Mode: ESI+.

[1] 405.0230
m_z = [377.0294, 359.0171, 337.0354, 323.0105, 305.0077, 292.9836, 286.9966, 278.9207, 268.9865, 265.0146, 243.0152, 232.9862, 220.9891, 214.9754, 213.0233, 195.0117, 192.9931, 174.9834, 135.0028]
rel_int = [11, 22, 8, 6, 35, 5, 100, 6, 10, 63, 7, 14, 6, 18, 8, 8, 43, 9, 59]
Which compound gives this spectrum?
Losses from the precursor: CO to 377.0294, CH2O2 to 359.0171. No confident formula. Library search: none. RT 0.4 min.

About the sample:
Source given for the study: Homo sapiens
Acquired on: Q Exactive
Preparation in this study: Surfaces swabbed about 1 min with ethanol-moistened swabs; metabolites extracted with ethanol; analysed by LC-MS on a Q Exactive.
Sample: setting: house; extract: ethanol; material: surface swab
Data set: Homechem LCMS data
